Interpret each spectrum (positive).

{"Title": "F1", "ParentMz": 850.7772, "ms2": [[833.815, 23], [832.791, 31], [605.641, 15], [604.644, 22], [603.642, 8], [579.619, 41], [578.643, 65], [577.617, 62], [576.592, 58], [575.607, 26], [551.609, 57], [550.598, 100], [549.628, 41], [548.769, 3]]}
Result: Tentative composition C53H102NO6+. What was isolated is the M+2 isotope of that ion. tR 27.8 min.

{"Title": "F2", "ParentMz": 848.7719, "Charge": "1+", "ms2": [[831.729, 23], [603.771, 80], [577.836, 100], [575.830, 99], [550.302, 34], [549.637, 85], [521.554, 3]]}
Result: Tentative composition C53H102NO6+. Some main peaks are unassigned, so the spectrum may be mixed. tR 27.7 min.

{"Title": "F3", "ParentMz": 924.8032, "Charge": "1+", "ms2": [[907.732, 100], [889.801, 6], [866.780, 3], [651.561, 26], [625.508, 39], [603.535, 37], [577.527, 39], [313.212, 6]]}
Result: The ion is C59H106NO6+. tR 27.7 min.

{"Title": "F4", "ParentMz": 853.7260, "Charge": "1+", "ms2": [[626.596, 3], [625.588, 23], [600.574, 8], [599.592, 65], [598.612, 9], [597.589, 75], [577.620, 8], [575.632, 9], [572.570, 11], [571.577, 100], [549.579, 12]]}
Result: The ion is C53H98NaO6+. This scan alone may not settle the call. tR 27.8 min.

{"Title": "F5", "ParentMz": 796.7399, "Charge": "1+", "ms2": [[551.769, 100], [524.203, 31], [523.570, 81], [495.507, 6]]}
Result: The ion is C49H98NO6+. Some main peaks are unassigned, so the spectrum may be mixed. tR 27.8 min.

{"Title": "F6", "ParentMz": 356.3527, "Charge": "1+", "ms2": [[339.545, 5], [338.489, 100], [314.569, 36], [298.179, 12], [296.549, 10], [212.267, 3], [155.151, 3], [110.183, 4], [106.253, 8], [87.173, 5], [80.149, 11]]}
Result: The ion is C22H46NO2+. Some main peaks are unassigned, so the spectrum may be mixed. tR 27.8 min.

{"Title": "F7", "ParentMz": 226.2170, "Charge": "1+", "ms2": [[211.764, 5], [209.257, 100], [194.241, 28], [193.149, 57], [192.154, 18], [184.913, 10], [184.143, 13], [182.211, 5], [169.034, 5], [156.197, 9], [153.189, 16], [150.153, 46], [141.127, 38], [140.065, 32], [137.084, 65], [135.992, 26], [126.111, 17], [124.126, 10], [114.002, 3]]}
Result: Tentative composition C14H28NO+. This scan alone may not settle the call. Some main peaks are unassigned, so the spectrum may be mixed. tR 27.6 min.

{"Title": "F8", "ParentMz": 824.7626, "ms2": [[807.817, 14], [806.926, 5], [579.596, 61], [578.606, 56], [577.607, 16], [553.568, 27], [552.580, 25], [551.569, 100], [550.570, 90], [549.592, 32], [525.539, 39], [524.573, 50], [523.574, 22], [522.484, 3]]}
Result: Tentative composition C51H100NO6+. What was isolated is the M+2 isotope of that ion. tR 27.8 min.

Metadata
Species: Homo sapiens
MS platform: LTQ Orbitrap Velos
Preparation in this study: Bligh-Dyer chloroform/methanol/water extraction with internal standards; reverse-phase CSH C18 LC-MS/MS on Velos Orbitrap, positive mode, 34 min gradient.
Material: cells
Strain: HEK293T
Treatment: viral protein M plasmid
Time: 48 h
Dataset: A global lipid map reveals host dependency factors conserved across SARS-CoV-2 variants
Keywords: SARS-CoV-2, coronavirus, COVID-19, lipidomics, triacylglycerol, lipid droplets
